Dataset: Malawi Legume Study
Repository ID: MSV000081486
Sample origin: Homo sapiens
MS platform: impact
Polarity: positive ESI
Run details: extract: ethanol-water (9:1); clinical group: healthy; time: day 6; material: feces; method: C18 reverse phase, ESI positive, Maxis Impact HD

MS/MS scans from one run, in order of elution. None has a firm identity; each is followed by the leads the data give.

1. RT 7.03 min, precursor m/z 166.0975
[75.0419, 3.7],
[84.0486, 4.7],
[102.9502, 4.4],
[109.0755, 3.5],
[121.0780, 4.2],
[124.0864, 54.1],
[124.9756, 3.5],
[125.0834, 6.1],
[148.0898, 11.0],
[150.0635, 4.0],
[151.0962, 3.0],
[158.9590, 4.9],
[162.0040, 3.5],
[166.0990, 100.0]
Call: C8H12N3O+; most likely C8H11N3O as [M+H]+. No structure assigned. Class: Organonitrogen compounds. A better scan would help confirm this. (p = 0.90).
Assigned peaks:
- 109.0755 C6H9N2+
- 124.0864 C6H10N3+
- 166.0990 C8H12N3O+ precursor
Candidates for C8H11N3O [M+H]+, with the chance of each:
- N-(2,5-dimethylpyrimidin-4-yl)acetamide, CC(=O)Nc1nc(C)ncc1C (in silico) 0.06
- N-(2,6-dimethylpyrimidin-4-yl)acetamide, CC(=O)Nc1cc(C)nc(C)n1 (in silico) 0.05
- N-(4,6-dimethylpyrimidin-2-yl)acetamide, CC(=O)Nc1nc(C)cc(C)n1 0.05
- something else 0.84

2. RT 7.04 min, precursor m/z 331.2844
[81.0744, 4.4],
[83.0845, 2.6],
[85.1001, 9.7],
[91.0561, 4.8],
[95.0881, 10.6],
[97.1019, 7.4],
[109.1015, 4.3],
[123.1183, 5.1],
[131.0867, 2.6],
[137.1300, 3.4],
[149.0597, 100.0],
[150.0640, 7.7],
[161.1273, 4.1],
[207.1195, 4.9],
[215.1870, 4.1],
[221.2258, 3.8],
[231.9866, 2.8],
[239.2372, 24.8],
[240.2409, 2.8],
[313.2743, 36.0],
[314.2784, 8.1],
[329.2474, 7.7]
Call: Composition C19H39O4+; not identified further.

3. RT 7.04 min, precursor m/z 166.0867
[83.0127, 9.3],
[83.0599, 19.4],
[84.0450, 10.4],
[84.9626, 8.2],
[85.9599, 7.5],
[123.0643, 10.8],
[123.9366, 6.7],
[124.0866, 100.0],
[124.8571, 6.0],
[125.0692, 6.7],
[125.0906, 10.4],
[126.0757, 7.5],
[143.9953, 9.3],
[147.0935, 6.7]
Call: Best ion formula, uncertain: C9H12NO2+. A better scan would help confirm this.

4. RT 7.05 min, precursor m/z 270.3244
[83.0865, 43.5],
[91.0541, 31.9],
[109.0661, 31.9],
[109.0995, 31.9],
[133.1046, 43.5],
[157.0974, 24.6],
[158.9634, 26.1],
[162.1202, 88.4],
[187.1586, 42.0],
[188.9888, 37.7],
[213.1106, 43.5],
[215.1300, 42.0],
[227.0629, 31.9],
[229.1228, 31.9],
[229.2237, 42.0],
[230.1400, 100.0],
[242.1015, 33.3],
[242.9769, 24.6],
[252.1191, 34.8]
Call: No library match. No confident formula.

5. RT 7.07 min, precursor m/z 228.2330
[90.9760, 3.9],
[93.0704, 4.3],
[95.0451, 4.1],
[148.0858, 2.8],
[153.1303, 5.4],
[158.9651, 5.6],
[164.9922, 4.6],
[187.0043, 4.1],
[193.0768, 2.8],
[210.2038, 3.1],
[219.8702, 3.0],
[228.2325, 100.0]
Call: Composition C14H30NO+; not identified further. A better scan would help confirm this.

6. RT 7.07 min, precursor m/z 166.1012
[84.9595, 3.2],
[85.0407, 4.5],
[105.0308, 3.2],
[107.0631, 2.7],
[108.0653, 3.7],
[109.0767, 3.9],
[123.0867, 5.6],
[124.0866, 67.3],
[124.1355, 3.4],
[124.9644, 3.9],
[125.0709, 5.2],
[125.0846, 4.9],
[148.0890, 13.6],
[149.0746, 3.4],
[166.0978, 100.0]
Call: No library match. No confident formula. Losses from the precursor: H2O to 148.0890.

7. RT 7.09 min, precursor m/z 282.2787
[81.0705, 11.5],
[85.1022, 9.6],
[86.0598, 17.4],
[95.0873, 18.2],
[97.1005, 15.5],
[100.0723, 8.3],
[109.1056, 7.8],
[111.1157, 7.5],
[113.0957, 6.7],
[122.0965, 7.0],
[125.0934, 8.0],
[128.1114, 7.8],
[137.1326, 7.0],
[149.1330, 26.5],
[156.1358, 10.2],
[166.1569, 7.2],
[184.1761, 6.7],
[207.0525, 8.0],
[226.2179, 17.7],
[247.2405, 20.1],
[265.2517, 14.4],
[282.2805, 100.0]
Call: C18H36NO+; most likely C18H35NO as [M+H]+. No structure assigned. (p = 0.76).
Assigned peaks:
- 81.0705 C6H9+
- 85.1022 C6H13+
- 86.0598 C4H8NO+
- 97.1005 C7H13+
- 111.1157 C8H15+
- 113.0957 C7H13O+
- 122.0965 C8H12N+
- 137.1326 C10H17+
- 149.1330 C11H17+
- 226.2179 C14H28NO+
- 247.2405 C18H31+
- 265.2517 C18H33O+
- 282.2805 C18H36NO+ precursor

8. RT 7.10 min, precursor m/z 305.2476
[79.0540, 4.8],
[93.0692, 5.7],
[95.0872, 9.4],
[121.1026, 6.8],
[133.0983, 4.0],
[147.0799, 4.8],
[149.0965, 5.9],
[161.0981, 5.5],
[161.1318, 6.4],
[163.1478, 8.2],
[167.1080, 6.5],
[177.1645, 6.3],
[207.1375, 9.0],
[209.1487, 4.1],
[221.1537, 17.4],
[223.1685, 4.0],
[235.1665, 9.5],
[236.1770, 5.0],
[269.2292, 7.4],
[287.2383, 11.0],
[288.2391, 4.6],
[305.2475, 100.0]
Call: A weak lead: FA 20:4, C20H32O2, [M+H]+. (p = 0.52).
Assigned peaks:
- 79.0540 C6H7+
- 93.0692 C7H9+
- 121.1026 C9H13+
- 147.0799 C10H11O+
- 149.0965 C10H13O+
- 161.1318 C12H17+
- 163.1478 C12H19+
- 167.1080 C10H15O2+
- 177.1645 C13H21+
- 207.1375 C13H19O2+
- 221.1537 C14H21O2+
- 223.1685 C14H23O2+
- 287.2383 C20H31O+
- 305.2475 C20H33O2+ precursor

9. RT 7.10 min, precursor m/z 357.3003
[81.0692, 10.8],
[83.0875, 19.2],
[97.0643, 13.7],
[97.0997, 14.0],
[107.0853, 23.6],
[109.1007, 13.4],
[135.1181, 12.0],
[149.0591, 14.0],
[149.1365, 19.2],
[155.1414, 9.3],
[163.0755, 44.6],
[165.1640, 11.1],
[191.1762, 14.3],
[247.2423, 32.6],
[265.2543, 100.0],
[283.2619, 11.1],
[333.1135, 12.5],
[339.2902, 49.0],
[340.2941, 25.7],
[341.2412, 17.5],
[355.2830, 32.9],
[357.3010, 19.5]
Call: A weak lead: MG 18:1, C21H40O4, [M+H]+. (p = 0.54).
Assigned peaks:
- 81.0692 C6H9+
- 97.0643 C6H9O+
- 97.0997 C7H13+
- 107.0853 C8H11+
- 109.1007 C8H13+
- 135.1181 C10H15+
- 155.1414 C10H19O+
- 165.1640 C12H21+
- 247.2423 C18H31+
- 265.2543 C18H33O+
- 283.2619 C18H35O2+
- 339.2902 C21H39O3+
- 357.3010 C21H41O4+ precursor

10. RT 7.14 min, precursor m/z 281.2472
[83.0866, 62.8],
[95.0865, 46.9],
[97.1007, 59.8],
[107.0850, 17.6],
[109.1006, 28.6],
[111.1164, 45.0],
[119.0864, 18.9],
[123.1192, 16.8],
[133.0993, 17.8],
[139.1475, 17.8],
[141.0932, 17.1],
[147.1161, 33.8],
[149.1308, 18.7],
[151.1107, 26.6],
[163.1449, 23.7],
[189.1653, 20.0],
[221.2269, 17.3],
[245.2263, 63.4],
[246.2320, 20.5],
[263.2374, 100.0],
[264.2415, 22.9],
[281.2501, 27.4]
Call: C18H33O2+; most likely C18H32O2 as [M+H]+. No structure assigned. (p = 0.82).
Assigned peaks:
- 83.0866 C6H11+
- 95.0865 C7H11+
- 97.1007 C7H13+
- 107.0850 C8H11+
- 109.1006 C8H13+
- 111.1164 C8H15+
- 119.0864 C9H11+
- 139.1475 C10H19+
- 147.1161 C11H15+
- 151.1107 C10H15O+
- 221.2269 C16H29+
- 245.2263 C18H29+
- 263.2374 C18H31O+
- 281.2501 C18H33O2+ precursor

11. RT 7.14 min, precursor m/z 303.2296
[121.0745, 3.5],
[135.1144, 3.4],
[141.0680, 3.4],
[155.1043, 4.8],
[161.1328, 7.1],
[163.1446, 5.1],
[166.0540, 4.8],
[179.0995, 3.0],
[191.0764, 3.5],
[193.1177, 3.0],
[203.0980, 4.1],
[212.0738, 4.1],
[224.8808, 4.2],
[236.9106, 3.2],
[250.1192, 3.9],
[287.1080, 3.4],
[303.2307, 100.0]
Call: Best ion formula, uncertain: C20H31O2+. A better scan would help confirm this.

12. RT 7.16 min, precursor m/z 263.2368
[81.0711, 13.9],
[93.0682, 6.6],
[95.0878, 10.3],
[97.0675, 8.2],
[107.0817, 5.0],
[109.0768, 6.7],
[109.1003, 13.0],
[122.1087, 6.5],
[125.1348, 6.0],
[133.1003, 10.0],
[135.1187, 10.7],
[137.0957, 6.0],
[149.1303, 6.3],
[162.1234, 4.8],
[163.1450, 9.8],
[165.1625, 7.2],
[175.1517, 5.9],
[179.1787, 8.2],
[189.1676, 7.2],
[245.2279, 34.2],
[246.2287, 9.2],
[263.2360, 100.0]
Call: Composition C18H31O+; not identified further. A better scan would help confirm this.

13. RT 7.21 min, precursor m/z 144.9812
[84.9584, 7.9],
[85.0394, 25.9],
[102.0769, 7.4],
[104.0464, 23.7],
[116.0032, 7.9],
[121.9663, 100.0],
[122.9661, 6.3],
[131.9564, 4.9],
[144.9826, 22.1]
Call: Likely inorganic or metal-containing ion. A better scan would help confirm this. (p = 0.52)

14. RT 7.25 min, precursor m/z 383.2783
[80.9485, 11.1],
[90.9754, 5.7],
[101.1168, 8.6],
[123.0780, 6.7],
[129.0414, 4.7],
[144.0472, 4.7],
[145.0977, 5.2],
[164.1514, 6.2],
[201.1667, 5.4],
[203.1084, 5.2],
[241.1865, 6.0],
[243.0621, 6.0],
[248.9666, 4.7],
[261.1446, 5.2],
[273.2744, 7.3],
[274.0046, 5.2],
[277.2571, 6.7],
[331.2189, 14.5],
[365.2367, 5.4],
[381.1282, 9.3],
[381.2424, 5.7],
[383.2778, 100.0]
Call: Best ion formula, uncertain: C22H39O5+. A better scan would help confirm this.

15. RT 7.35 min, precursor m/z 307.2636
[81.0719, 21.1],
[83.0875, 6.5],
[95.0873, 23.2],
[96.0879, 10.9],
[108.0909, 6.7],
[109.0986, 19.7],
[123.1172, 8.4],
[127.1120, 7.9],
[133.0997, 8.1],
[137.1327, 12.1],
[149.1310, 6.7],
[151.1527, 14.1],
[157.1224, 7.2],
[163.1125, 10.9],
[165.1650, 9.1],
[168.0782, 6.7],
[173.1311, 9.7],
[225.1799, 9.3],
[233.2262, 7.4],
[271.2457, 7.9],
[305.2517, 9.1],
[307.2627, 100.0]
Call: Composition C20H35O2+; not identified further.

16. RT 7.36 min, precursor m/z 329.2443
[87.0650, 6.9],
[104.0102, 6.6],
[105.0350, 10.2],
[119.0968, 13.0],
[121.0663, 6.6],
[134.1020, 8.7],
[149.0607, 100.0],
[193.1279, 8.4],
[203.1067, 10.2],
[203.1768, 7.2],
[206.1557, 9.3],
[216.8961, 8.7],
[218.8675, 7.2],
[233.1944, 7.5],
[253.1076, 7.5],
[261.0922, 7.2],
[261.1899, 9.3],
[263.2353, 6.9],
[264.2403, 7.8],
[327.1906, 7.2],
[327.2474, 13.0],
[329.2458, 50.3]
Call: Composition C20H34NaO2+; not identified further. This ion alone may not settle the call.

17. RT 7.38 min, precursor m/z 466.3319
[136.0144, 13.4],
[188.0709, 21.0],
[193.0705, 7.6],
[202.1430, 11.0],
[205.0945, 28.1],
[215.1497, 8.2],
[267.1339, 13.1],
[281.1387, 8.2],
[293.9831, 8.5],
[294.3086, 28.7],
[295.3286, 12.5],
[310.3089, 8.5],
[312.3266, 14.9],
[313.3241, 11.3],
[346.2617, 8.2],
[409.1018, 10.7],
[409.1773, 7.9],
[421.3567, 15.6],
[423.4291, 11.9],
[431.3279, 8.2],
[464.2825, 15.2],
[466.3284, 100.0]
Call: Composition C23H49NO6P+; not identified further. A better scan would help confirm this.

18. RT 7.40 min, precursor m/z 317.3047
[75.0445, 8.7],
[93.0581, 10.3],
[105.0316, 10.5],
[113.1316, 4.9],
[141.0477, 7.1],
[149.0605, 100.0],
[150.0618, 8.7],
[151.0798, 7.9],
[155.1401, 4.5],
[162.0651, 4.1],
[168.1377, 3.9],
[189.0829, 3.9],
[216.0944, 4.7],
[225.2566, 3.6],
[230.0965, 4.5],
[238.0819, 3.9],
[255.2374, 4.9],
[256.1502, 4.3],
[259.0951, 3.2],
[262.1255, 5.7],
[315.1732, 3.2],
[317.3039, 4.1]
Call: Composition C19H41O3+; not identified further. A better scan would help confirm this.

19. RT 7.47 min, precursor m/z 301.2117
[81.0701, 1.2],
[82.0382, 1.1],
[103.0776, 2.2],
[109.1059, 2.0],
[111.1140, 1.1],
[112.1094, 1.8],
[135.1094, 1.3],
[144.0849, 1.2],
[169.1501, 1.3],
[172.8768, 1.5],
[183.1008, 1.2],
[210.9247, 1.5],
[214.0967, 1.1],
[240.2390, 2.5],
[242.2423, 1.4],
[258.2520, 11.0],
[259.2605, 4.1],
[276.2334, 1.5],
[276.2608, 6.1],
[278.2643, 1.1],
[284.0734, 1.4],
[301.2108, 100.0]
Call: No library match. No confident formula. Fragments with one fitting formula: 81.0701 C6H9+.

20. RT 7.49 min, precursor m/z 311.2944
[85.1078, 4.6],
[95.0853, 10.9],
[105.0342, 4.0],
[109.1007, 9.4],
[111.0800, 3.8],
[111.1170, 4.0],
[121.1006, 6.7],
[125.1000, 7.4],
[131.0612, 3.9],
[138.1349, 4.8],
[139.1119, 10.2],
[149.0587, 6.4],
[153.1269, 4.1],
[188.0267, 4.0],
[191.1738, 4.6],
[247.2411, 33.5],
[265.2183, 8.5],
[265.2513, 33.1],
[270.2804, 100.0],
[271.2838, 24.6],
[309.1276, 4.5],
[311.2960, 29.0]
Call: Best ion formula, uncertain: C20H39O2+. Some main peaks are unassigned, so the spectrum may be mixed.

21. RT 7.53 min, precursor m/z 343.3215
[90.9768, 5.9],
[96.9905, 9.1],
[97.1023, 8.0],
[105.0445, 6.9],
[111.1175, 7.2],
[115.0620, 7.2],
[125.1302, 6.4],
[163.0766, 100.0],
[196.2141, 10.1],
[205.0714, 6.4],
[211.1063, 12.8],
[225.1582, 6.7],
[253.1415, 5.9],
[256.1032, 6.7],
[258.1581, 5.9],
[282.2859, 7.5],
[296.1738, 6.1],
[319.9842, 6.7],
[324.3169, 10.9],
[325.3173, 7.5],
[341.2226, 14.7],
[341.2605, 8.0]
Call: Best ion formula, uncertain: C21H43O3+.

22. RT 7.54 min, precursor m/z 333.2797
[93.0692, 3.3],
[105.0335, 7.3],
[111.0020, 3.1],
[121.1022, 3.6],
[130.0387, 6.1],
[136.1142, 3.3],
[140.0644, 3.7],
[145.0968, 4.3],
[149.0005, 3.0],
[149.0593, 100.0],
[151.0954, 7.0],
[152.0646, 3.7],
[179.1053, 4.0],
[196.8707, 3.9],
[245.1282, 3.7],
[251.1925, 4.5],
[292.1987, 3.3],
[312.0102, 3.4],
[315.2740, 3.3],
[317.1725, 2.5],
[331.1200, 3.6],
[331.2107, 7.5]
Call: Best ion formula, uncertain: C22H37O2+. (p = 0.66).
Assigned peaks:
- 105.0335 C7H5O+
- 149.0593 C9H9O2+
- 179.1053 C11H15O2+
Candidates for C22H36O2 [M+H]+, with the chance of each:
- Ganaxolone, CC(=O)C1CCC2C3CCC4CC(C)(O)CCC4(C)C3CCC12C 0.10
- 4-pentadecylbenzoic acid, CCCCCCCCCCCCCCCc1ccc(C(=O)O)cc1 0.04
- something else 0.86
